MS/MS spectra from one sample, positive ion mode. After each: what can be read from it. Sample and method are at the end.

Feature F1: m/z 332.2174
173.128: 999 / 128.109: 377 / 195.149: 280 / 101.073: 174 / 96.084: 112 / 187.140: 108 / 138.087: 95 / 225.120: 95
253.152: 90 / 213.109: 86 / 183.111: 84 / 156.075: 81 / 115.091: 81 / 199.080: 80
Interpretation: Tentative composition C15H30N3O5+. This scan alone may not settle the call. Retention time: 140 s.

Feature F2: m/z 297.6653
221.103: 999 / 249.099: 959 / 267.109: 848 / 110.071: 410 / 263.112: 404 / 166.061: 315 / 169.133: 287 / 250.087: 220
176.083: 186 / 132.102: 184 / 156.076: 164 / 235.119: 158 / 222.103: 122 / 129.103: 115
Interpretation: No confident formula. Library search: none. Retention time: 148 s.

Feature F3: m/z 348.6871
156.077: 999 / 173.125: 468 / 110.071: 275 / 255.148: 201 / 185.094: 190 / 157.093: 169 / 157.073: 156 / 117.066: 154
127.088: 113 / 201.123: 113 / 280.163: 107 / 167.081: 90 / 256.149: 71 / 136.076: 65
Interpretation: Low-mass fragments fit 136.076 C8H10NO+, 117.066 C4H9N2O2+, 110.071 C5H8N3+. Possible markers: 110.071 (histidine immonium). No confident formula. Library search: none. Retention time: 126 s.

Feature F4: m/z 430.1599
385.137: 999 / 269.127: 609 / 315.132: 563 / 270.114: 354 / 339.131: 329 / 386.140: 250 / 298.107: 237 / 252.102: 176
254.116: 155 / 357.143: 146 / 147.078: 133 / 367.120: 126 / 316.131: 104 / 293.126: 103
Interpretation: Ion C21H24N3O7+, likely [M+H]+ of C21H23N3O7; structure open. Retention time: 80 s.

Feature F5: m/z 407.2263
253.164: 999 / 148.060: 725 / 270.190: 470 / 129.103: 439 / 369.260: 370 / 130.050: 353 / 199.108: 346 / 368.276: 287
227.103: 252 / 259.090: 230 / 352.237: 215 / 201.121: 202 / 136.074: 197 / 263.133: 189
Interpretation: Low-mass fragments fit 130.050 C5H8NO3+. No confident formula. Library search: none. Retention time: 152 s.

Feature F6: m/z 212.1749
152.143: 999 = C10H18N+ (loss of CH4N2O) / 154.159: 768 = C10H20N+ (loss of CH2N2O) / 170.154: 659 = C10H20NO+ (loss of CH2N2) / 212.175: 262 = C11H22N3O+ (precursor) / 196.179: 213 / 106.067: 148 / 132.080: 134 / 171.152: 120
130.070: 87 / 153.148: 83 / 167.152: 73 / 107.087: 62 / 135.115: 61 / 141.065: 57
Interpretation: Ion C11H22N3O+, likely [M+H]+ of C11H21N3O; structure open. This scan alone may not settle the call. Confidence 0.70. Retention time: 201 s.
Ranked candidates for C11H21N3O [M+H]+: 6-epi-monanchorin, CCCCCC1OC2CCC1NC(=N)N2, p=0.26 | 5-pentyl-9-oxa-2,4-diazabicyclo[4.2.1]non-2-en-3-amine, CCCCCC1N=C(N)NC2CCC1O2, p=0.08 | other, p=0.66

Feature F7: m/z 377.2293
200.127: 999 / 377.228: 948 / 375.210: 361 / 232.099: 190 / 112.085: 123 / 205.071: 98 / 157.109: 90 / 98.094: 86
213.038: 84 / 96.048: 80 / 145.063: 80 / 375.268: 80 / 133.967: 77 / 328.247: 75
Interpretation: No confident formula. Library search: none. Retention time: 288 s.

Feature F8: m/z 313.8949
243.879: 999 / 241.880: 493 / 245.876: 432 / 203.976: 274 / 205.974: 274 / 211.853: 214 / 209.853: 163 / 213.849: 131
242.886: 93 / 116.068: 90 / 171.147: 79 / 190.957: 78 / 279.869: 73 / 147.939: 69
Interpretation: Likely inorganic or metal-containing ion. Confidence 0.80. Retention time: 63 s.

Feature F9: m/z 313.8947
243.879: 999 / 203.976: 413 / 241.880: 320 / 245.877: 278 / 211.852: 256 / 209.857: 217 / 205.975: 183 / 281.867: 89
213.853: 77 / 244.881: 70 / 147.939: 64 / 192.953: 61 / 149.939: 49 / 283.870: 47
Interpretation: Likely inorganic or metal-containing ion. Confidence 0.80. Retention time: 64 s.

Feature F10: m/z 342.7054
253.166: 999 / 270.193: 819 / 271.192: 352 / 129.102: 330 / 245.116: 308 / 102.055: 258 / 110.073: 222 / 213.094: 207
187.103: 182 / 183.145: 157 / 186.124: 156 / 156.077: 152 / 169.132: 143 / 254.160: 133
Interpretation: Low-mass fragments fit 129.102 C6H13N2O+, 102.055 C4H8NO2+. No confident formula. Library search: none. Retention time: 147 s.

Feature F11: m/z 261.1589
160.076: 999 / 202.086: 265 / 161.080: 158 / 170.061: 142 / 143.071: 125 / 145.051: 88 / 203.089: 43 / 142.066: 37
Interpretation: Neutral losses: C3H9N to 202.086. No confident formula. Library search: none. Retention time: 164 s.

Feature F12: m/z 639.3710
342.165: 999 / 245.111: 798 = C8H15N5O4+• / 272.158: 393 / 227.174: 261 / 197.128: 244 = C10H17N2O2+ / 343.167: 244 / 136.077: 180 / 413.203: 133 = C18H29N4O7+
602.010: 126 / 211.149: 124 = C16H19+ / 199.183: 112 / 169.095: 112 / 144.065: 110 = C6H10NO3+ / 226.113: 106
Interpretation: Ion C30H51N6O9+, likely [M+H]+ of C30H50N6O9; structure open. This scan alone may not settle the call. Confidence 0.90. Retention time: 170 s.

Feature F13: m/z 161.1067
144.080: 999 = C10H10N+ (loss of NH3) / 143.073: 443 = C10H9N+• / 117.069: 238 = C9H9+ (loss of CH4N2) / 155.059: 160 / 145.083: 144 / 103.053: 110 / 115.052: 103 / 116.055: 76
142.064: 35 / 127.055: 34
Interpretation: Likely Tryptamine, NCCc1c[nH]c2ccccc12 (C10H12N2, [M+H]+). Confidence 0.83. Retention time: 69 s.
Ranked candidates for C10H12N2 [M+H]+: Tryptamine, NCCc1c[nH]c2ccccc12, p=0.83 | other, p=0.17

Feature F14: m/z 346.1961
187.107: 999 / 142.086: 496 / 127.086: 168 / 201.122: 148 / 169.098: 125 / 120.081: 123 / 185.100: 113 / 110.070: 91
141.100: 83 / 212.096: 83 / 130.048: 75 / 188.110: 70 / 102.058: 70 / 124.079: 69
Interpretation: Low-mass fragments fit 142.086 C7H12NO2+, 120.081 C8H10N+. No confident formula. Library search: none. Retention time: 147 s.

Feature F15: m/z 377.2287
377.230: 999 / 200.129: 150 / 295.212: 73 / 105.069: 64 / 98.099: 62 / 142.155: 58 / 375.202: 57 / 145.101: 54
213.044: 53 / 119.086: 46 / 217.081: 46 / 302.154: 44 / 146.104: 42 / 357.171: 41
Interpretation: Low-mass fragments fit 145.101 C11H13+, 119.086 C9H11+. No confident formula. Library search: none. Retention time: 285 s.

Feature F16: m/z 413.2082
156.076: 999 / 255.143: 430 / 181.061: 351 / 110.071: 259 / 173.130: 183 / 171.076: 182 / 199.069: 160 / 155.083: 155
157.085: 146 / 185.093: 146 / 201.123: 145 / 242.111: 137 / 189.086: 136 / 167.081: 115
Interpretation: Low-mass fragments fit 156.076 C6H10N3O2+. No confident formula. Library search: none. Retention time: 142 s.

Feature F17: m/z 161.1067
144.080: 999 = C10H10N+ (loss of NH3) / 143.072: 350 = C10H9N+• / 117.070: 229 = C9H9+ (loss of CH4N2) / 145.083: 209 / 115.054: 143 = C9H7+ (loss of CH6N2) / 155.058: 77 / 116.051: 66 / 118.068: 43
103.056: 34 / 129.057: 33
Interpretation: Likely Tryptamine, NCCc1c[nH]c2ccccc12 (C10H12N2, [M+H]+). Confidence 0.82. Retention time: 70 s.
Ranked candidates for C10H12N2 [M+H]+: Tryptamine, NCCc1c[nH]c2ccccc12, p=0.82 | other, p=0.18

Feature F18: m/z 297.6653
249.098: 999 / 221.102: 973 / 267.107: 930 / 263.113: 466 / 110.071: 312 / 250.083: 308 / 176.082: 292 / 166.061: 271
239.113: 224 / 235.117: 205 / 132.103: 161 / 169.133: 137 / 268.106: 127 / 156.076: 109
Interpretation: No confident formula. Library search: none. Retention time: 146 s.

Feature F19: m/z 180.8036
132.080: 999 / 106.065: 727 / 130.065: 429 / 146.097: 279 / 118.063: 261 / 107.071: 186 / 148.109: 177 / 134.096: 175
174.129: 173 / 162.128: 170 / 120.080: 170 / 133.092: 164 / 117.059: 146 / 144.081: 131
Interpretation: No confident formula. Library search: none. Retention time: 219 s.

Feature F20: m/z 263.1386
120.082: 999 = C8H10N+ / 110.071: 223 / 103.057: 194 / 105.071: 121 = C8H9+ / 116.070: 105 = C5H10NO2+ / 134.028: 94 / 117.002: 80 / 121.083: 79
130.083: 78 / 129.101: 74 / 220.108: 71 / 182.073: 69 / 100.077: 68 / 221.114: 67
Interpretation: Tentative composition C14H19N2O3+. Confidence 0.57. Retention time: 144 s.

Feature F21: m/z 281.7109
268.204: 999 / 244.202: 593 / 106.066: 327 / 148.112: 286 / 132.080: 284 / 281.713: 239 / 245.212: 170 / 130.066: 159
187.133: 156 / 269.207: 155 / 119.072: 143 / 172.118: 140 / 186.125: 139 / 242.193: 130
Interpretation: No confident formula. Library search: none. Retention time: 268 s.

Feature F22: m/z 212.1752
152.143: 999 = C10H18N+ (loss of CH4N2O) / 170.153: 710 = C10H20NO+ (loss of CH2N2) / 212.175: 243 = C11H22N3O+ (precursor) / 153.146: 111 / 171.156: 104 / 109.100: 56 = C8H13+ / 126.128: 46 = C8H16N+ (loss of C3H6N2O) / 110.098: 35
Interpretation: Ion C11H22N3O+, likely [M+H]+ of C11H21N3O; structure open. Confidence 0.75. Retention time: 199 s.
Ranked candidates for C11H21N3O [M+H]+: 6-epi-monanchorin, CCCCCC1OC2CCC1NC(=N)N2, p=0.41 | 5-pentyl-9-oxa-2,4-diazabicyclo[4.2.1]non-2-en-3-amine, CCCCCC1N=C(N)NC2CCC1O2, p=0.13 | other, p=0.46

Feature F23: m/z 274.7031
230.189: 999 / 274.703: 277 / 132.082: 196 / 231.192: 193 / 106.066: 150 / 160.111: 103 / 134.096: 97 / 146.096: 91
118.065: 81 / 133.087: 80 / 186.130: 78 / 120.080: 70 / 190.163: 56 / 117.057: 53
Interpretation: No confident formula. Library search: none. Retention time: 258 s.

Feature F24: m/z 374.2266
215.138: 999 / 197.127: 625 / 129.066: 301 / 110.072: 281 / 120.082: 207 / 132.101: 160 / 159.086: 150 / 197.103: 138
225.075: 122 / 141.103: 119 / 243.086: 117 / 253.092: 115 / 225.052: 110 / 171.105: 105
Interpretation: Low-mass fragments fit 129.066 C5H9N2O2+, 110.072 C5H8N3+. Possible markers: 110.072 (histidine immonium). No confident formula. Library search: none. Retention time: 169 s.

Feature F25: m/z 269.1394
254.116: 999 = C14H14N4O+• / 269.136: 184 / 255.119: 116 / 226.096: 56 / 253.107: 46 / 130.069: 41 / 156.071: 31
Interpretation: Tentatively CN=C1N(C)C(=O)C(=Cc2c[nH]c3ccccc23)N1C (C15H16N4O, [M+H]+). Confidence 0.64. Retention time: 197 s.

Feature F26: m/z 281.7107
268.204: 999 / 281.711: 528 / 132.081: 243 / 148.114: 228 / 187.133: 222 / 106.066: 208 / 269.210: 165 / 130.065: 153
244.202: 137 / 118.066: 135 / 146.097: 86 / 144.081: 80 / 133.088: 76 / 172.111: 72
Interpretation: No confident formula. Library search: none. Retention time: 274 s.

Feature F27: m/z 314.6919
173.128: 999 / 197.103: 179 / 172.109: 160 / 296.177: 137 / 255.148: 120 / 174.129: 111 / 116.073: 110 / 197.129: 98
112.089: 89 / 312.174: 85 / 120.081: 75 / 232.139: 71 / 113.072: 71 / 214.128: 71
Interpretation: No confident formula. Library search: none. Retention time: 136 s.

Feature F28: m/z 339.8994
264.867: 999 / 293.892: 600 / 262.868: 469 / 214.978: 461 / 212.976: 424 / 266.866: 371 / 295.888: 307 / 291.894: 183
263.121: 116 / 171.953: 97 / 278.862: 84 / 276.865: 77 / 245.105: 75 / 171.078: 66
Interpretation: Neutral losses: C2H5NO2 to 264.867. No confident formula. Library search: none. Retention time: 72 s.

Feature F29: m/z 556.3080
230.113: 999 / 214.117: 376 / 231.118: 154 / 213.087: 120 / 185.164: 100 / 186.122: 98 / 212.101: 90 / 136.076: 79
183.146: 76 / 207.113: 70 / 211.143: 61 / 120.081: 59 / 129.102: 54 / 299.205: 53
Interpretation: Low-mass fragments fit 136.076 C8H10NO+, 120.081 C8H10N+. No confident formula. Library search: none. Retention time: 159 s.

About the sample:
Species named by the depositors: Coral
Instrument: Q Exactive
Study: Coral Organelles
Accession: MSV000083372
